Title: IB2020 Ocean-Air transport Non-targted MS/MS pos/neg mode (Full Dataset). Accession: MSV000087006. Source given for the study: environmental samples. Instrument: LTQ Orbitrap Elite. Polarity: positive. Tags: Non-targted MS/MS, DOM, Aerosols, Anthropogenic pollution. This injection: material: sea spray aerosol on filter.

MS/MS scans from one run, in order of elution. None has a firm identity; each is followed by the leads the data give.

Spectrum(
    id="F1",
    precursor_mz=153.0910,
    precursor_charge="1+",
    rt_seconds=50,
    peakList={153.0903: (1000, "C9H13O2+ (precursor)"), 135.0547: 268, 125.0595: (147, "C7H9O2+ (loss of C2H4)"), 111.0801: (90, "C7H11O+ (loss of C2H2O)"), 135.0806: (83, "C9H11O+ (loss of H2O)"), 111.0437: (81, "C6H7O2+ (loss of C3H6)"), 93.0697: (53, "C7H9+ (loss of C2H4O2)"), 135.0437: 53, 107.0852: (52, "C8H11+ (loss of CH2O2)"), 107.0487: (41, "C7H7O+ (loss of C2H6O)"), 125.0953: (33, "C8H13O+ (loss of CO)"), 97.0642: (26, "C6H9O+ (loss of C3H4O)"), 109.0644: (25, "C7H9O+ (loss of C2H4O)"), 125.0229: 22, 95.0488: (20, "C6H7O+ (loss of C3H6O)"), 135.1162: 17, 95.0600: 17, 135.0911: 17}
)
Composition C9H13O2+; not identified further. Confidence 1.00.

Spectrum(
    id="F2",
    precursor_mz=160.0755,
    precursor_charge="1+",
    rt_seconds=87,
    peakList={160.0759: (1000, "C10H10NO+ (precursor)"), 132.0806: (6, "C9H10N+ (loss of CO)"), 132.0443: (5, "C8H6NO+ (loss of C2H4)")}
)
C10H10NO+; most likely C10H9NO as [M+H]+. No structure assigned. A better scan would help confirm this. Confidence 0.78.
Ranked candidates for C10H9NO [M+H]+: Echinopsine, Cn1ccc(=O)c2ccccc21, p=11%; other, p=89%

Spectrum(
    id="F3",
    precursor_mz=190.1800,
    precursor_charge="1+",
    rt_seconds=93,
    peakList={190.1795: (1000, "C10H24NO2+ (precursor)"), 130.1221: (48, "C7H16NO+ (loss of C3H8O)"), 172.1686: (20, "C10H22NO+ (loss of H2O)"), 172.0750: 14, 172.0390: 13, 162.0551: 12, 162.0906: 7}
)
Best ion formula, uncertain: C10H24NO2+. Confidence 0.84.

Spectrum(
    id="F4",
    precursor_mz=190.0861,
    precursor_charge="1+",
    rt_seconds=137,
    peakList={190.0858: (1000, "C11H12NO2+ (precursor)"), 172.0754: (60, "C11H10NO+ (loss of H2O)"), 148.1118: 45, 162.0545: (28, "C9H8NO2+ (loss of C2H4)"), 175.0627: (22, "C10H9NO2+•"), 162.0907: (18, "C10H12NO+ (loss of CO)"), 134.0961: (17, "C9H12N+ (loss of C2O2)"), 162.1276: 12, 172.0380: 9, 146.0592: (9, "C9H8NO+ (loss of C2H4O)")}
)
C11H12NO2+; most likely C11H11NO2 as [M+H]+. No structure assigned. Confidence 0.88.

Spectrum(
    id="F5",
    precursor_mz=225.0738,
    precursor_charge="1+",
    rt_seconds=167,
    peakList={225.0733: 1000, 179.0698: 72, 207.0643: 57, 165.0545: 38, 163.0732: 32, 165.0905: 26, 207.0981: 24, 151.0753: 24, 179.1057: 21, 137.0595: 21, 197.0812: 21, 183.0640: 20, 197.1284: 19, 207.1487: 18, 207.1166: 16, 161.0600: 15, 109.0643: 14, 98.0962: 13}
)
Losses from the precursor: H2O to 207.0643, C2H2O to 183.0640. Fragments with one fitting formula: 165.0905 C10H13O2+, 151.0753 C9H11O2+, 137.0595 C8H9O2+, 109.0643 C7H9O+.

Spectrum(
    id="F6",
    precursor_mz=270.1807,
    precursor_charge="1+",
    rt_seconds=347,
    peakList={225.1594: (1000, "C12H21N2O2+ (loss of CH3NO)"), 157.0969: (381, "C7H13N2O2+"), 270.1831: (306, "C13H24N3O3+ (precursor)"), 252.0998: 40, 228.1017: 33, 242.0799: 30, 187.1079: 28, 252.0666: 25}
)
C13H24N3O3+; most likely C13H23N3O3 as [M+H]+. No structure assigned. Confidence 0.87.

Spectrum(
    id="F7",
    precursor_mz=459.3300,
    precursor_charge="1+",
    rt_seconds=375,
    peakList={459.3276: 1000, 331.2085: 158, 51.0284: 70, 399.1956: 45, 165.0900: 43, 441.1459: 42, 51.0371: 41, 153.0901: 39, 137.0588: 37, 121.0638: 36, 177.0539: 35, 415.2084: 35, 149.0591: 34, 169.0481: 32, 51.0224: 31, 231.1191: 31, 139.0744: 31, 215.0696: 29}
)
Fragments with one fitting formula: 51.0224 C4H3+.

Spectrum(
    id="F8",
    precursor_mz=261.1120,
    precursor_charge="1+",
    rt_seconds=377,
    peakList={261.1086: (1000, "C15H17O4+ (precursor)"), 243.1008: (166, "C15H15O3+ (loss of H2O)"), 243.1364: 134, 201.0903: (122, "C13H13O2+ (loss of C2H4O2)"), 229.0854: (117, "C14H13O3+ (loss of CH4O)"), 219.1002: (96, "C13H15O3+ (loss of C2H2O)"), 215.1429: 94, 215.1064: (93, "C14H15O2+ (loss of CH2O2)"), 233.1127: 60, 233.0778: 58, 201.1260: 56, 187.0749: (51, "C12H11O2+ (loss of C3H6O2)"), 201.0534: (47, "C12H9O3+ (loss of C3H8O)"), 219.1368: 43, 173.0957: (40, "C12H13O+ (loss of C3H4O3)"), 219.0639: (36, "C12H11O4+ (loss of C3H6)"), 205.0850: (35, "C12H13O3+ (loss of C3H4O)"), 243.1701: 34}
)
Best ion formula, uncertain: C15H17O4+. A better scan would help confirm this. Confidence 0.75.

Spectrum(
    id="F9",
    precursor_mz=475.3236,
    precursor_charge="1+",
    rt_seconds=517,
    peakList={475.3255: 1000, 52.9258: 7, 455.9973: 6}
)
Best ion formula, uncertain: C23H48NaO8+. Another ion of the same compound would help confirm this.

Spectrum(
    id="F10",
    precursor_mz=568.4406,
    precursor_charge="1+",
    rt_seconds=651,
    peakList={71.0851: (1000, "C5H11+"), 117.0909: (442, "C6H13O2+"), 131.0699: (356, "C6H11O3+"), 59.0495: (316, "C3H7O+"), 188.1118: 276, 57.0704: (212, "C4H9+"), 169.1995: 195, 120.8950: 184, 341.2621: 181, 96.0810: 179, 411.4944: 174, 150.1558: 166, 281.2290: 162, 326.2071: 157, 306.3199: 155, 63.0429: (151, "C2H7O2+"), 150.0662: (148, "C9H10O2+•"), 65.0256: 138}
)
C29H62NO9+; most likely C29H58O9 as [M+NH4]+. No structure assigned. A better scan would help confirm this. Confidence 0.92.

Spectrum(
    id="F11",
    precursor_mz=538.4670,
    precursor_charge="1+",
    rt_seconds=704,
    peakList={133.0855: 1000, 89.0593: 867, 177.1119: 336, 283.1726: 224, 85.1007: (168, "C6H13+"), 71.0854: (123, "C5H11+"), 107.0696: (123, "C4H11O3+"), 226.1791: (103, "C13H24NO2+"), 109.1005: (88, "C8H13+"), 191.1789: (81, "C14H23+"), 285.2412: (70, "C17H33O3+"), 484.5165: 57, 530.0076: 53, 57.0701: (53, "C4H9+"), 217.0250: 51, 97.1011: (51, "C7H13+"), 177.1287: 47, 87.0436: (47, "C4H7O2+")}
)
Best ion formula, uncertain: C29H64NO7+. Class: Organooxygen compounds. Confidence 0.70.
Ranked candidates for C29H60O7 [M+NH4]+: CCCCCCCCCCCCCCCCCOCCOCCOCCOCCOCCOCCO, p=48%; other, p=52%

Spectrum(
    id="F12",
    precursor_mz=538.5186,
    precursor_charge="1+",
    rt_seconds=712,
    peakList={313.2729: (1000, "C19H37O3+"), 226.1796: (441, "C13H24NO2+"), 300.2164: 327, 109.1007: (91, "C8H13+"), 191.1784: (55, "C14H23+"), 149.1313: (54, "C11H17+"), 95.0846: (41, "C7H11+"), 233.2257: (40, "C17H29+"), 151.1466: 36, 123.1160: 34, 457.4352: 31, 133.0852: 29, 137.1310: 29}
)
Best ion formula, uncertain: C34H68NO3+. A better scan would help confirm this. Confidence 0.79.
